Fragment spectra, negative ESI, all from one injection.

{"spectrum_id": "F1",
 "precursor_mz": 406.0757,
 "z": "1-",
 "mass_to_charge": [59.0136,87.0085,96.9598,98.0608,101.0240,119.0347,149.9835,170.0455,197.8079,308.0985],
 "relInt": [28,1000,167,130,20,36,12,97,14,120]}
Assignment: Candidate ion formulas, none certain: C22H16NO5S- 0.63. The first would be C22H17NO5S as [M-H]-. Under C22H16NO5S-: assigned ions: 170.0455 C7H8NO4-, 96.9598 HO4S-, 87.0085 C3H3O3-. Observed at 1.0 min. CE 35.

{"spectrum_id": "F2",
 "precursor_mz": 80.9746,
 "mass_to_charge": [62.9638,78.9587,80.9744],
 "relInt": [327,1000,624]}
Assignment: Composition H2O3P-; not identified further. Possibly formed in the source. Observed at 1.0 min. CE 35.

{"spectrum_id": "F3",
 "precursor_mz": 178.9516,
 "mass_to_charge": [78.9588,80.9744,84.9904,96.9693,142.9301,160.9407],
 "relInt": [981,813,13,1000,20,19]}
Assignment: Likely inorganic or metal-containing ion. Observed at 1.0 min. CE 35.

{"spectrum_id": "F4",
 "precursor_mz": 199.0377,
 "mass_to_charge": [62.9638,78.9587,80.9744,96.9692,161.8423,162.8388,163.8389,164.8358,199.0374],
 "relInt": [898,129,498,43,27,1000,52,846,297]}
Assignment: Likely formula C5H13O6P ([M-H]-, ion C5H12O6P-). Much of the strong signal is not assigned to this ion. Observed at 1.0 min. CE 35.

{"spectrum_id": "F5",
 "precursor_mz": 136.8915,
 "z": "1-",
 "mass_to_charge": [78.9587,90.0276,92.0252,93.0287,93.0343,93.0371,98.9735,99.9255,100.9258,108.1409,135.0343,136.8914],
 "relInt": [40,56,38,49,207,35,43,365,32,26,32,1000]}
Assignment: Likely inorganic or metal-containing ion. Observed at 1.0 min. CE 35.

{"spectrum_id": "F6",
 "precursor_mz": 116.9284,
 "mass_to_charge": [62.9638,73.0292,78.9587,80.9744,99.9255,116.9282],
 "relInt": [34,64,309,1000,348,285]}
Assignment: Likely inorganic or metal-containing ion. Observed at 1.0 min. CE 35.

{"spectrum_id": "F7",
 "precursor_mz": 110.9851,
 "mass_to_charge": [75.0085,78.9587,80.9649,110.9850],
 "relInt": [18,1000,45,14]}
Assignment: Likely Methyl dihydrogen phosphate, COP(=O)(O)O (CH5O4P, [M-H]-). Observed at 1.0 min. CE 35.
Assigned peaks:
- 78.9587 O3P- metaphosphate
- 110.9850 CH4O4P- (precursor)
Structure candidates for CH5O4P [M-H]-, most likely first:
- Methyl dihydrogen phosphate, COP(=O)(O)O: 0.81
- something else: 0.19

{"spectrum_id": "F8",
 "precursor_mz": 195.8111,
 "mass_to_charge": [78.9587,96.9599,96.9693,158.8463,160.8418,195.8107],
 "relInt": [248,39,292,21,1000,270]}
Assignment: Likely inorganic or metal-containing ion. Observed at 1.0 min. CE 35.

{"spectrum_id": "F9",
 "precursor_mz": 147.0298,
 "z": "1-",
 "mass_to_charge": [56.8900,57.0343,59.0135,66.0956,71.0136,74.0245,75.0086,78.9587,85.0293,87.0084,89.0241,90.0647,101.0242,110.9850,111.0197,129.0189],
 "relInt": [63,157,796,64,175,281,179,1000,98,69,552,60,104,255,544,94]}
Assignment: Composition C5H7O5-; not identified further. Much of the strong signal is not assigned to this ion. Observed at 1.0 min. CE 35.

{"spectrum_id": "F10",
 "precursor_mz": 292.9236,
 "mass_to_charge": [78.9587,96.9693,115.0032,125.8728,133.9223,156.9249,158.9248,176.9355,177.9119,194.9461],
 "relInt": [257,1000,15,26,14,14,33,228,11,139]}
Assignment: Likely inorganic or metal-containing ion. Observed at 1.0 min. CE 35.

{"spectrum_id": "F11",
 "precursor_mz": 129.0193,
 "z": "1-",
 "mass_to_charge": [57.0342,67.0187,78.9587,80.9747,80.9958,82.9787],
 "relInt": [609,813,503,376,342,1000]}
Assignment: Composition C5H5O4-; not identified further. This scan alone may not settle the call. Much of the strong signal is not assigned to this ion. Observed at 1.0 min. CE 35.

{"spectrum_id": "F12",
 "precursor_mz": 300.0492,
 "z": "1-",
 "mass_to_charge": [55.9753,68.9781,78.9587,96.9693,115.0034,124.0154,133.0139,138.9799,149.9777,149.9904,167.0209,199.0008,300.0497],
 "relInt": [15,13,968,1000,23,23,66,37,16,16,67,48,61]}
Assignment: Tentatively N-Acetyl-D-Glucosamine 6-Phosphate, CC(=O)NC1C(O)OC(COP(=O)(O)O)C(O)C1O (C8H16NO9P, [M-H]-). Class: Organooxygen compounds. Observed at 1.0 min. CE 35.
Assigned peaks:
- 78.9587 O3P-
- 96.9693 H2O4P-
- 133.0139 C4H5O5-
- 199.0008 C4H8O7P-
- 300.0497 C8H15NO9P- (precursor)
Structure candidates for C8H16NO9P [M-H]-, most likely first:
- N-Acetyl-D-Glucosamine 6-Phosphate, CC(=O)NC1C(O)OC(COP(=O)(O)O)C(O)C1O: 0.61
- CC(=O)NC(C=O)C(O)C(O)C(O)COP(=O)(O)O: 0.07
- something else: 0.32

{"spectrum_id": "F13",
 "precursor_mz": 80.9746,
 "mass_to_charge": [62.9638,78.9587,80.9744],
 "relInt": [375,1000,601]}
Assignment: Composition H2O3P-; not identified further. Possibly formed in the source. Observed at 1.1 min. CE 35.

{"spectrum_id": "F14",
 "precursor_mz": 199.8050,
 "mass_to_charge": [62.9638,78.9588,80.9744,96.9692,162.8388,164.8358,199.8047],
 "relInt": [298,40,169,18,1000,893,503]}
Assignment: Likely inorganic or metal-containing ion. Observed at 1.1 min. CE 35.

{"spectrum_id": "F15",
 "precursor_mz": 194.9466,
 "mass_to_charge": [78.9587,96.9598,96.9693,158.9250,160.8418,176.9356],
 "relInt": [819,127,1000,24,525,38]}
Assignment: Likely inorganic or metal-containing ion. Observed at 1.1 min. CE 35.

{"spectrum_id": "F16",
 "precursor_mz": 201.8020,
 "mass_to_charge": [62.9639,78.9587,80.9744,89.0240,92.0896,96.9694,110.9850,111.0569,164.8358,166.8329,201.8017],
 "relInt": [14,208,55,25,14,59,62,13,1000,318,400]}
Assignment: Likely inorganic or metal-containing ion. Observed at 1.1 min. CE 35.

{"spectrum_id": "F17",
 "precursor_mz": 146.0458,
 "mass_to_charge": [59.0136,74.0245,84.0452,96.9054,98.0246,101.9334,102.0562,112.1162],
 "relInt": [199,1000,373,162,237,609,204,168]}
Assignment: Likely formula C5H9NO4 ([M-H]-, ion C5H8NO4-). Observed at 1.1 min. CE 35.
Assigned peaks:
- 59.0136 C2H3O2-
- 74.0245 C2H4NO2-
- 84.0452 C4H6NO-
- 98.0246 C4H4NO2-
- 102.0562 C4H8NO2-
Structure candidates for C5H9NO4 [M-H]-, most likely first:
- N-acetylserine, CC(=O)NC(CO)C(=O)O: 0.15
- 3-(Carboxymethylamino)propanoic acid, O=C(O)CCNCC(=O)O: 0.07
- something else: 0.78

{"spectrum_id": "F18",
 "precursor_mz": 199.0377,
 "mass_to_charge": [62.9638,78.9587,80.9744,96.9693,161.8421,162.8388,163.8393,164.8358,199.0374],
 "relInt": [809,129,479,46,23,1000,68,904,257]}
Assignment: Likely formula C5H13O6P ([M-H]-, ion C5H12O6P-). Much of the strong signal is not assigned to this ion. Observed at 1.1 min. CE 35.

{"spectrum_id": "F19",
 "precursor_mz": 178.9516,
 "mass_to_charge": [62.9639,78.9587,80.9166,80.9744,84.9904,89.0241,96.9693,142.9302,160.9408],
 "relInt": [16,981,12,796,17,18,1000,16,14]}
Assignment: Likely inorganic or metal-containing ion. Observed at 1.1 min. CE 35.

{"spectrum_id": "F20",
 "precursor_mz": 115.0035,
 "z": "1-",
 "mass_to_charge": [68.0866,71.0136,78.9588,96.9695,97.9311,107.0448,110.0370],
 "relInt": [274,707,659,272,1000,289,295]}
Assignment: Likely formula C4H4O4 ([M-H]-, ion C4H3O4-). Much of the strong signal is not assigned to this ion. Observed at 1.1 min. CE 35.

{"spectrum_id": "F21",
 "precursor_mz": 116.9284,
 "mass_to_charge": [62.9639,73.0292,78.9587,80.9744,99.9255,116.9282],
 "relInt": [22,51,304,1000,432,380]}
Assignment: Likely inorganic or metal-containing ion. Observed at 1.1 min. CE 35.

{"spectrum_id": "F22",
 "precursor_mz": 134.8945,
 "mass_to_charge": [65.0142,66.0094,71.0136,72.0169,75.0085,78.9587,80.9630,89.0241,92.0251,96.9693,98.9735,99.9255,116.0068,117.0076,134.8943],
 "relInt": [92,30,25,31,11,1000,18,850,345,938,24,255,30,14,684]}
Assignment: Unknown. The spectrum may be mixed. Observed at 1.1 min. CE 35.

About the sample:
Organism or sample type: Homo sapiens
Mass spectrometer: Thermo Fusion Tribrid Orbitrap
Run details: material: colon biopsy; clinical group: non-IBD control; treatment: none (non-IBD control); chromatography: Reversed phase; ACQUITY UPLC CSH C18 (100 x 1 mm, 1.7 um); sample source: Biopsy; factor: Control
Data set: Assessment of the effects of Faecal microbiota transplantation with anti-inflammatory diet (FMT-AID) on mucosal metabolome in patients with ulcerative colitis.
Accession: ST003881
